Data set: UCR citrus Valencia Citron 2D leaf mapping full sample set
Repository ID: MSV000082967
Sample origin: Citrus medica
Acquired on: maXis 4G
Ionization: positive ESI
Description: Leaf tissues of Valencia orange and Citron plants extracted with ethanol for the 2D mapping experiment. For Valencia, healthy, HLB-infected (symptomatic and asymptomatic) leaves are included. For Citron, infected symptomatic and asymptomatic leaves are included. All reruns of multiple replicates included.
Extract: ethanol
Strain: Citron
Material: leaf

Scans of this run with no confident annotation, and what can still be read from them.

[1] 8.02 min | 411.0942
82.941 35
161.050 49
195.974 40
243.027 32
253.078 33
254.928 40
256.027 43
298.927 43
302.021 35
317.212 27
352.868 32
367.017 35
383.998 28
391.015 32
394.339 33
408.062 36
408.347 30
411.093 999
Ion formula probably C22H16N2NaO5+. This scan alone may not settle the call.

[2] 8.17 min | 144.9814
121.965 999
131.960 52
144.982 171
Ion formula probably C2H7ClO3P+. This scan alone may not settle the call. Much of the strong signal is not assigned to this ion.

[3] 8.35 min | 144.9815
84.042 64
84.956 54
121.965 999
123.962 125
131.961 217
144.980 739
Reads as inorganic or metal-containing ion.

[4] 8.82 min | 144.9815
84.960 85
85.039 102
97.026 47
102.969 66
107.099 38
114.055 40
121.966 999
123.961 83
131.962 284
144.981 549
Reads as inorganic or metal-containing ion.

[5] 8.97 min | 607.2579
403.174 26 C23H23N4O3+
420.237 31
431.186 28
432.216 23 C27H30NO4+
446.191 41 C34H24N+
447.220 48
462.258 28
474.206 58 C32H28NO3+
505.223 30 C31H29N4O3+
518.233 26 C34H32NO4+ loss of CH3N3O2
519.241 48 C32H31N4O3+ loss of C3H4O3
547.236 66 C33H31N4O4+ loss of C2H4O2
548.229 40
554.812 22
579.019 25
579.270 42
580.271 30
607.253 999 C35H35N4O6+ precursor
Ion formula probably C35H35N4O6+. This scan alone may not settle the call.

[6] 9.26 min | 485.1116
80.946 29
157.085 57 C8H13O3+
225.049 51
227.030 35
270.974 37
273.985 51
285.005 35
297.075 41
303.072 35
317.041 35
376.155 47
391.972 45
404.987 31
423.060 63
437.828 51
450.716 31
482.007 35
485.112 999 C23H21F3N2NaO3S+ precursor
Ion formula probably C23H21F3N2NaO3S+. This ion alone may not settle the call.

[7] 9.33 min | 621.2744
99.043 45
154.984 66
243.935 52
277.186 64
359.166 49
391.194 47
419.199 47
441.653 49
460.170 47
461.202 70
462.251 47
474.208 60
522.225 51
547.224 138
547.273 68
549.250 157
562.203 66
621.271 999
Neutral losses: C3H9N to 562.203, C2H2O3 to 547.273.

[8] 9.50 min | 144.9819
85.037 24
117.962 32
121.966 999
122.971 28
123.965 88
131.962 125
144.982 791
Reads as inorganic or metal-containing ion.

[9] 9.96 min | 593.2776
379.946 30
431.186 38
432.194 28 C30H26NO2+
433.239 35
446.206 32 C26H28N3O4+
446.244 46
447.220 40 C29H27N4O+
460.223 34
461.224 72 C31H29N2O2+
505.219 83 C31H29N4O3+ loss of C4H8O2
519.005 29
533.257 122 C33H33N4O3+ loss of C2H4O2
534.259 81
541.523 48
559.035 36
559.392 35
591.266 74
593.274 999 C35H37N4O5+ precursor
Ion formula probably C35H37N4O5+. This scan alone may not settle the call.

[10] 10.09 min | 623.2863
252.931 84
263.852 84
317.176 77
433.183 143 C24H25N4O4+
447.227 98
462.205 98
475.207 80 C29H31O6+
478.236 98
510.786 105
513.231 101 C33H29N4O2+
531.238 94 C33H31N4O3+ loss of C3H8O3
547.210 98
550.273 206
551.272 91
567.330 84
577.239 84 C34H33N4O5+ loss of C2H6O
605.273 157 C36H37N4O5+ loss of H2O
623.286 999 C36H39N4O6+ precursor
Ion formula probably C36H39N4O6+. This scan alone may not settle the call.

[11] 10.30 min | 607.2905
403.202 22
418.218 23 C30H28NO+
433.246 24
446.207 36
447.221 41
448.230 22 C31H30NO2+
459.214 32
460.237 30 C31H30N3O+
461.233 73 C30H29N4O+
473.235 48 C31H29N4O+
489.266 32
505.222 27 C31H29N4O3+
506.230 44 C33H32NO4+
533.255 127 C33H33N4O3+ loss of C3H6O2
534.247 47
535.267 88 C33H35N4O3+ loss of C3H4O2
536.276 33 C35H38NO4+ loss of CHN3O
607.293 999 C36H39N4O5+ precursor
Ion formula probably C36H39N4O5+. This scan alone may not settle the call.
Ranked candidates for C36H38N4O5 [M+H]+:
- C=Cc1c(C)c2cc3[nH]c(c(C)c3C=C)c(=O)c3nc(cc4[nH]c(cc1[nH]2)c(C)c4CCC(=O)OC)C(CCC(=O)OC)=C3C (14%)
- C=Cc1c(C)c2cc3nc(cc4[nH]c(cc5nc(cc1[nH]2)C1(C)OC51C=C)c(C)c4CCC(=O)OC)C(CCC(=O)OC)=C3C (9%)
- C=CC1=C(C)C2=NC1=Cc1[nH]c(c(=C(C)O)c1C)=CC1=NC(=CC3=NC(=C2)C(C)=C3CCC(=O)OC)C(CCC(=O)OC)=C1C (5%)
- C=CC1=C(C)C2=NC1=CC1=NC(=CC3=NC(=Cc4[nH]c(c(=C(C)O)c4C)=C2)C(C)=C3CCC(=O)OC)C(CCC(=O)OC)=C1C (4%)
- other (68%)

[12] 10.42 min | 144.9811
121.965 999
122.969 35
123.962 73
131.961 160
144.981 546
Reads as inorganic or metal-containing ion.

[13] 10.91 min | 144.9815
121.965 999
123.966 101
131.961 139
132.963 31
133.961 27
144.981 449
Reads as inorganic or metal-containing ion.

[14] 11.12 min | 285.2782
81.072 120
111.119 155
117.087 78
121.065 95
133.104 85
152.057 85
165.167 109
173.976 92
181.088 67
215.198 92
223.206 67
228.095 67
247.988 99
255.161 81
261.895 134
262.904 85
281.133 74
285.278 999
Composition C18H37O2+; not identified further. This scan alone may not settle the call.

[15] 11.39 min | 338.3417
97.067 21
97.101 26 C7H13+
111.080 31 C7H11O+
111.118 20 C8H15+
125.098 38
125.130 28
128.112 28
135.115 33
137.132 25 C10H17+
142.122 37 C8H16NO+
181.164 24
184.170 28 C11H22NO+
212.200 32 C13H26NO+
254.245 33 C16H32NO+ loss of C6H12
303.301 73
321.316 107 C22H41O+ loss of NH3
322.320 62
338.343 999 C22H44NO+ precursor
A weak lead: FA 22:1 amide, C22H43NO, [M+H]+.

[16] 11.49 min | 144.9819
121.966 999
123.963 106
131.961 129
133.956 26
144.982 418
Reads as inorganic or metal-containing ion.

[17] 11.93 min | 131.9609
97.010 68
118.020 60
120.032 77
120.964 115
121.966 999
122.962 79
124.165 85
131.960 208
Reads as inorganic or metal-containing ion. This scan alone may not settle the call.

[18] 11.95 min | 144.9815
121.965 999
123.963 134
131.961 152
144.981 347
Reads as inorganic or metal-containing ion.

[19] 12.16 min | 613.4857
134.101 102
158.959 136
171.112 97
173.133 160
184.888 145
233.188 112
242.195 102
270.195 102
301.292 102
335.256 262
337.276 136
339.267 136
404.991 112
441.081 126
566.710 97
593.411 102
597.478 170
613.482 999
Composition C39H65O5+; not identified further. This scan alone may not settle the call.

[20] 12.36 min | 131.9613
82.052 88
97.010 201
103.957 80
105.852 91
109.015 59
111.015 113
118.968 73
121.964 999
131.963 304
Reads as inorganic or metal-containing ion. This scan alone may not settle the call.

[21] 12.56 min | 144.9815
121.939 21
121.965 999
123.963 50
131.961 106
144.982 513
Reads as inorganic or metal-containing ion.

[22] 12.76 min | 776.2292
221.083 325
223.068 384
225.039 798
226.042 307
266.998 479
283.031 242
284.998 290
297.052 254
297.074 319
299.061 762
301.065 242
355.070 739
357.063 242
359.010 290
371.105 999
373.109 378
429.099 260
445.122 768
Reads as siloxane background ion. This scan alone may not settle the call.

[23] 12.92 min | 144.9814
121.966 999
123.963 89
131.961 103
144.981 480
Reads as inorganic or metal-containing ion.

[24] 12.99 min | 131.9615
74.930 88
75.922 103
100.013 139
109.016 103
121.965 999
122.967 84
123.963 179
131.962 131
Reads as inorganic or metal-containing ion. This scan alone may not settle the call.

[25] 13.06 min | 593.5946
158.962 78
309.326 160 C20H41N2+
310.260 70
310.308 999 C20H40NO+
311.310 500
327.335 233 C20H43N2O+
327.849 115
328.338 250
358.070 86
364.204 82
375.211 115
454.904 86
478.826 98
527.316 70
533.614 139
591.288 94
591.408 131
593.595 229 C38H77N2O2+ precursor
C38H77N2O2+; most likely C38H76N2O2 as [M+H]+. No structure assigned. This scan alone may not settle the call.
Ranked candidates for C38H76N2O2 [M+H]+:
- CCCCCCCCCCCCCCCCCC(=O)NCCNC(=O)CCCCCCCCCCCCCCCCC (31%)
- CC(C)CCCCCCCCCCCCCCC(=O)NCCNC(=O)CCCCCCCCCCCCCCC(C)C (4%)
- other (65%)
